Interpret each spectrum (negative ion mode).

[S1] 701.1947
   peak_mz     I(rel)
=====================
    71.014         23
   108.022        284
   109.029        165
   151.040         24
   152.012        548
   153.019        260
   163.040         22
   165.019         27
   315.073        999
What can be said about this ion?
Best ion formula, uncertain: C30H37O19-. CE 27.5.
Peak assignments: 108.022 C6H4O2-• | 109.029 C6H5O2- | 152.012 C7H4O4-• | 153.019 C7H5O4- | 315.073 C13H15O9-

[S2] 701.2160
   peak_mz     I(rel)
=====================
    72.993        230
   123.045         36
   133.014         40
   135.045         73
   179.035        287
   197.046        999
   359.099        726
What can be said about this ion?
Ranked ion formulas (unconfirmed): C27H41O21- (score 0.76, explains 100%); C28H45O16S2- (score 0.14, explains 100%). Under C27H41O21-: main product ions: 359.099 C15H19O10-, 197.046 C9H9O5-, 179.035 C9H7O4-, 135.045 C8H7O2-, 133.014 C4H5O5-, 72.993 C2HO3-. CE 27.5.

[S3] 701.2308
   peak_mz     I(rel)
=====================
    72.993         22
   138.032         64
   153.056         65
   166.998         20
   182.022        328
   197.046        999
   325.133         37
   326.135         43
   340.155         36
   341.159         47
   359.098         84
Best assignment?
Best ion formula, uncertain: C31H41O18-. Class: Tannins. CE 27.5.
Peak assignments: 153.056 C8H9O3- | 182.022 C8H6O5-• | 197.046 C9H9O5- | 359.098 C15H19O10-

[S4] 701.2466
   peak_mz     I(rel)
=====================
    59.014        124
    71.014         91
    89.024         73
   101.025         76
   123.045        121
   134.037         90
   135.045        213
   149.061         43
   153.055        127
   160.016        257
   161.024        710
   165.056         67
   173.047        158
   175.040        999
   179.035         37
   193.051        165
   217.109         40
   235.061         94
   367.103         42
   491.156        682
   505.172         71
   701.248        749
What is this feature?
Best ion formula, uncertain: C35H41O15-. CE 27.5.
Peak assignments: 59.014 C2H3O2- | 71.014 C3H3O2- | 89.024 C3H5O3- | 101.025 C4H5O3- | 123.045 C7H7O2- | 135.045 C8H7O2- | 149.061 C9H9O2- | 153.055 C8H9O3- | 161.024 C9H5O3- | 165.056 C9H9O3- | 173.047 C7H9O5- | 175.040 C10H7O3- | 193.051 C10H9O4- | 217.109 C10H17O5- | 235.061 C12H11O5- | 367.103 C17H19O9- | 491.156 C24H27O11- | 505.172 C25H29O11- | 701.248 C35H41O15- precursor

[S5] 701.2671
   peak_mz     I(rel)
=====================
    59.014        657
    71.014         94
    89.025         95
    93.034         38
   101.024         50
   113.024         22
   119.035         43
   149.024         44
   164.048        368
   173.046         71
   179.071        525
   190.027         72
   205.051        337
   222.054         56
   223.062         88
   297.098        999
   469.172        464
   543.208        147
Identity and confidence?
Best ion formula, uncertain: C32H45O17-. CE 27.5.
Peak assignments: 59.014 C2H3O2- | 71.014 C3H3O2- | 89.025 C3H5O3- | 101.024 C4H5O3- | 119.035 C4H7O4- | 149.024 C8H5O3- | 164.048 C9H8O3-• | 173.046 C7H9O5- | 179.071 C10H11O3- | 205.051 C11H9O4- | 223.062 C11H11O5- | 297.098 C14H17O7- | 469.172 C22H29O11- | 543.208 C25H35O13-

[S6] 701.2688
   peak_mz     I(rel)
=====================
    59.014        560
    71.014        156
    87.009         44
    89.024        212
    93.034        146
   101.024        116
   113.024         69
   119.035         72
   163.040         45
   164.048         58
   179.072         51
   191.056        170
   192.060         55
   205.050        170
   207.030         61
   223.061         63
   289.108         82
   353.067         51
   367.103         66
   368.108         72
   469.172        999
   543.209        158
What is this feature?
Best ion formula, uncertain: C34H37N8O9-. CE 27.5.
Peak assignments: 59.014 C2H3O2- | 71.014 C3H3O2- | 87.009 C3H3O3- | 89.024 C3H5O3- | 93.034 C6H5O- | 101.024 C4H5O3- | 113.024 C5H5O3- | 119.035 C4H7O4- | 163.040 C9H7O3- | 179.072 C10H11O3- | 191.056 C7H11O6- | 205.050 C11H9O4- | 207.030 C10H7O5- | 223.061 C11H11O5- | 289.108 C16H17O5- | 367.103 C17H19O9- | 368.108 C27H14NO-

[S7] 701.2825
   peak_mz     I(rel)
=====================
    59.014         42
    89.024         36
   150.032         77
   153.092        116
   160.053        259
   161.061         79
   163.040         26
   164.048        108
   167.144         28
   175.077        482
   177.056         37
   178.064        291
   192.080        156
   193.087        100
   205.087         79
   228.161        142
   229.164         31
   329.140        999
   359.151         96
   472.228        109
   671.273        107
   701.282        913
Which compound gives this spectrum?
Best ion formula, uncertain: C36H45O14-. CE 27.5.
Peak assignments: 59.014 C2H3O2- | 153.092 C9H13O2- | 160.053 C10H8O2-• | 161.061 C10H9O2- | 164.048 C9H8O3-• | 175.077 C11H11O2- | 178.064 C10H10O3-• | 192.080 C11H12O3-• | 193.087 C11H13O3- | 205.087 C12H13O3- | 329.140 C19H21O5- | 359.151 C20H23O6- | 472.228 C30H32O5-• | 671.273 C35H43O13- (CH2O lost) | 701.282 C36H45O14- precursor

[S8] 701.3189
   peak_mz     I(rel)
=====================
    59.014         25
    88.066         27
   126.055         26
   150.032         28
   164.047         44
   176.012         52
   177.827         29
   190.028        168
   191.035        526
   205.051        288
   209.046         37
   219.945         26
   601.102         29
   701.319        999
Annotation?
Ranked ion formulas (unconfirmed): C37H49O13- (score 0.68, explains 76%). The first would be C37H50O13 as [M-H]-. Under C37H49O13-: main product ions: 209.046 C10H9O5-, 205.051 C11H9O4-, 191.035 C10H7O4-, 59.014 C2H3O2-. CE 27.5.

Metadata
Species named by the depositors: Coptis chinensis
MS platform: Q Exactive
Dataset: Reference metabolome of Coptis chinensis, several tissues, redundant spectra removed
